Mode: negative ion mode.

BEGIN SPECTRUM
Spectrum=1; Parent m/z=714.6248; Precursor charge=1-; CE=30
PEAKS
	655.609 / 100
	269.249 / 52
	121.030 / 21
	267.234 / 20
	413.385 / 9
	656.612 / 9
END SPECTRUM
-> The ion is C42H84NO7-. This scan alone may not settle the call. Retention 1027 s.

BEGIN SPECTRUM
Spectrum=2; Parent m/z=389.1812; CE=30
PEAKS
	59.014 / 100 "C2H3O2-"
	224.163 / 4
	207.169 / 3
	287.309 / 3
	369.281 / 3
	167.877 / 3
END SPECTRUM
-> Ion formula probably C18H29O9-. The spectrum may be mixed. Retention 1027 s.

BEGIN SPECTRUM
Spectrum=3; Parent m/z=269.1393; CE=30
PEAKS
	57.035 / 100 "C3H5O-"
	82.055 / 95
END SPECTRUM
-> Ion formula probably C14H21O5-. This scan alone may not settle the call. The spectrum may be mixed. Retention 1027 s.

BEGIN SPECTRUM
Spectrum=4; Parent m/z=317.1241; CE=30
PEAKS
	59.014 / 100 "C2H3O2-"
	99.045 / 53 "C5H7O2-"
	87.009 / 37 "C3H3O3-"
	113.061 / 32 "C6H9O2-"
	235.975 / 28
	141.018 / 25
	191.985 / 25
	57.035 / 24 "C3H5O-"
	143.072 / 22 "C7H11O3- (C7H10O5 lost)"
	257.141 / 21
END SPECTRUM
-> Ion formula probably C14H21O8-. The spectrum may be mixed. Retention 1027 s.

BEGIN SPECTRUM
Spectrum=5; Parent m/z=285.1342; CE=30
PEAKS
	59.014 / 100 "C2H3O2-"
	285.135 / 34 "C14H21O6- (precursor)"
	87.009 / 33 "C3H3O3- (C11H18O3 lost)"
	180.812 / 26
END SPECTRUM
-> Ion formula probably C14H21O6-. The spectrum may be mixed. Retention 1027 s.

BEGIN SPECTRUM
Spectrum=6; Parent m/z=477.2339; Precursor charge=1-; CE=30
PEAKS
	59.014 / 100 "C2H3O2-"
	97.066 / 29 "C6H9O-"
	408.912 / 27
	164.188 / 26
	386.994 / 25
	268.271 / 25
	159.064 / 23
END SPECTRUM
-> Ion formula probably C22H37O11-. This scan alone may not settle the call. The spectrum may be mixed. Retention 1027 s.

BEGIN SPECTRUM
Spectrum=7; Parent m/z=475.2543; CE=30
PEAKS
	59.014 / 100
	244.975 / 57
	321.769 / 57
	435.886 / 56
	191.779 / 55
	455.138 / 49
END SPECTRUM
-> Ion formula probably C23H39O10-. This scan alone may not settle the call. Some main peaks are unassigned, so the spectrum may be mixed. The spectrum may be mixed. Retention 1027 s.

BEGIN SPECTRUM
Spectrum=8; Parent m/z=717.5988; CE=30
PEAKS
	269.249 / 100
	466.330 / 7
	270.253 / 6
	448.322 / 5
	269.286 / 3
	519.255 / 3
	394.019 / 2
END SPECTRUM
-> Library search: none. Ranked ion formulas (unconfirmed): C40H81N2O8- (40% of fragment height). Retention 1028 s.

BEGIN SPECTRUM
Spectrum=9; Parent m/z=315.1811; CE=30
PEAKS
	59.014 / 100 "C2H3O2-"
	315.182 / 41 "C16H27O6- (precursor)"
	255.234 / 26
	87.009 / 19 "C3H3O3-"
	94.091 / 15
END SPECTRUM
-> Ion formula probably C16H27O6-. The spectrum may be mixed. Retention 1028 s.

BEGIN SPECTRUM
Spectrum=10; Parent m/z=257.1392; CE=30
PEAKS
	257.139 / 100 "C13H21O5- (precursor)"
	59.014 / 87 "C2H3O2- (C11H18O3 lost)"
	87.009 / 67 "C3H3O3- (C10H18O2 lost)"
	57.035 / 51 "C3H5O-"
	239.092 / 48
	57.982 / 42
END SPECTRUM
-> Ion formula probably C13H21O5-. The spectrum may be mixed. Retention 1028 s.

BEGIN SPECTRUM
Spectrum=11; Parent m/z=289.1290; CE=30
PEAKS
	59.014 / 100 "C2H3O2-"
	228.976 / 12
	289.128 / 11 "C13H21O7- (precursor)"
	113.061 / 8 "C6H9O2- (C7H12O5 lost)"
	204.975 / 8
	60.017 / 8
	58.006 / 6
	252.156 / 6
	76.964 / 5
END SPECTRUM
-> Ion formula probably C13H21O7-. This scan alone may not settle the call. The spectrum may be mixed. Retention 1028 s.

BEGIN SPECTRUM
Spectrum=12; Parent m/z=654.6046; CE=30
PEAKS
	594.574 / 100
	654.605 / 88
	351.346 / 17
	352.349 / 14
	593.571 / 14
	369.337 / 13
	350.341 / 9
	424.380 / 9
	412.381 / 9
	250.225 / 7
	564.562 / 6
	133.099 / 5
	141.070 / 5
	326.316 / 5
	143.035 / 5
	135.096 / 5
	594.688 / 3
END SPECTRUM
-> The ion is C40H80NO5-. This scan alone may not settle the call. Some main peaks are unassigned, so the spectrum may be mixed. The spectrum may be mixed. Retention 1029 s.

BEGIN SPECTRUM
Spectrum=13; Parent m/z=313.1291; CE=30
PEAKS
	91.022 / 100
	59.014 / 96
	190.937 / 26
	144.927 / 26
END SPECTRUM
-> Ion formula probably C15H21O7-. This ion alone may not settle the call. The spectrum may be mixed. Retention 1029 s.

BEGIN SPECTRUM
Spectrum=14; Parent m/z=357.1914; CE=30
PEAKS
	59.014 / 100 "C2H3O2-"
	65.073 / 66
	140.063 / 60 "C11H8-•"
END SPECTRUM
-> The ion is C18H29O7-. This scan alone may not settle the call. The spectrum may be mixed. Retention 1029 s.

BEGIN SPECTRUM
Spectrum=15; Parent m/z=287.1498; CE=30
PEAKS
	59.014 / 100 "C2H3O2-"
	227.974 / 16
	203.974 / 11
	228.981 / 5
	185.963 / 4
	147.840 / 3
	99.045 / 3
	83.899 / 2
	55.904 / 2
	200.113 / 2
END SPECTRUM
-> Ion formula probably C14H23O6-. The spectrum may be mixed. Retention 1029 s.

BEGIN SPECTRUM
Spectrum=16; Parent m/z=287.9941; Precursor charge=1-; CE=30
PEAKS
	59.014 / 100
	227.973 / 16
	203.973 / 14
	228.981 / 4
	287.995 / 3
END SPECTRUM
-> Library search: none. Ranked ion formulas (unconfirmed): C8H8N3O5P2- (100% of fragment height); C6H11NO8PS- (91% of fragment height). The first would be C8H9N3O5P2 as [M-H]-. Under C8H8N3O5P2-: assigned ions: 227.973 C6H4N3O3P2-, 203.973 C4H4N3O3P2-, 59.014 C2H3O2-. Losses from the precursor: C2H4O2 to 227.973. Retention 1029 s.

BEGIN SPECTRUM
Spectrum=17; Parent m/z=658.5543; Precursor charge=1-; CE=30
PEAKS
	622.578 / 100 "C39H76NO4- (HCl lost)"
	623.580 / 17
	420.182 / 7
	466.153 / 6
	99.050 / 5
END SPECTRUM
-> Likely the lipid Cer 39:1;O3 (C39H77NO4, [M+Cl]-). This ion alone may not settle the call. Retention 1030 s.

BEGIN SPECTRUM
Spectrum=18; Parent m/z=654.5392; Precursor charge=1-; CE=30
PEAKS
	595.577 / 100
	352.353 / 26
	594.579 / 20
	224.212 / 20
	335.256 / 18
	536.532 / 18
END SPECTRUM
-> Likely inorganic or metal-containing ion. This scan alone may not settle the call. The spectrum may be mixed. Retention 1030 s.

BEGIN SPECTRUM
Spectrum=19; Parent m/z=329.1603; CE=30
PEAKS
	329.161 / 100 "C16H25O7- (precursor)"
	59.014 / 98 "C2H3O2-"
	78.034 / 35
END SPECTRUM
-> Ion formula probably C16H25O7-. This scan alone may not settle the call. Retention 1030 s.

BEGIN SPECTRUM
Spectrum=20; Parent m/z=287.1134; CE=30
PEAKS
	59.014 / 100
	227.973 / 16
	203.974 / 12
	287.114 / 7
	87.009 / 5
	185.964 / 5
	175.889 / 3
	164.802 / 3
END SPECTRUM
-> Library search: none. No formula scored well. The spectrum may be mixed. Retention 1030 s.

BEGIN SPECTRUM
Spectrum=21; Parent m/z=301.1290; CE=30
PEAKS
	59.014 / 100 "C2H3O2-"
	87.009 / 50 "C3H3O3-"
	301.128 / 38 "C14H21O7- (precursor)"
	192.868 / 30
	121.064 / 27
END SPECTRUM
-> Ion formula probably C14H21O7-. The spectrum may be mixed. Retention 1030 s.

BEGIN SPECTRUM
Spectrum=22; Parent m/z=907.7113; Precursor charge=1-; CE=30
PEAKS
	622.579 / 100 "C39H76NO4-"
	623.581 / 96
	833.674 / 59 "C46H94N2O8P- (C3H6O2 lost)"
	168.042 / 30 "C4H11NO4P-"
	281.252 / 17
	743.581 / 14
	380.354 / 13 "C24H46NO2-"
	282.253 / 12
	575.555 / 10 "C35H76O3P-"
	283.265 / 9 "C18H35O2-"
	107.983 / 6
	183.798 / 6
	550.497 / 6 "C31H69NO4P-"
END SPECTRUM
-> Ion formula probably C49H100N2O10P-. This ion alone may not settle the call. The spectrum may be mixed. Retention 1030 s.

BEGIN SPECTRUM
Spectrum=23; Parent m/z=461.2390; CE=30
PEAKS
	59.014 / 100 "C2H3O2-"
	87.008 / 38 "C3H3O3-"
	175.908 / 34
	99.046 / 32 "C5H7O2-"
	178.802 / 30
	264.959 / 29
	228.285 / 29
END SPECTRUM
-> Ion formula probably C22H37O10-. The spectrum may be mixed. Retention 1030 s.

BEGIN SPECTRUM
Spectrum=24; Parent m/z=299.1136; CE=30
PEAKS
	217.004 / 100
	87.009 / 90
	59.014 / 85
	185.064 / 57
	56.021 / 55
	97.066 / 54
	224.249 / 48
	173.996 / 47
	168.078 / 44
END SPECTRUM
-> Ion formula probably C14H19O7-. This scan alone may not settle the call. The spectrum may be mixed. Retention 1030 s.

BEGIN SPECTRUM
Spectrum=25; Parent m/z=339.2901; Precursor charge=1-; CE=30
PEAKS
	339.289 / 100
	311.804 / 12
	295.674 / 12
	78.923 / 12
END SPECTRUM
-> Ion formula probably C21H39O3-. The spectrum may be mixed. Retention 1030 s.

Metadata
MS platform: Thermo Orbitrap ID-X Tribrid
Sample: method: negative mode lipidomics, C18; run type: pooled QC; material: Worms; chromatography: Reversed phase; Thermo Accucore Vanquish C18+ UHPLC (100 x 2.1mm, 1.5um)
Title: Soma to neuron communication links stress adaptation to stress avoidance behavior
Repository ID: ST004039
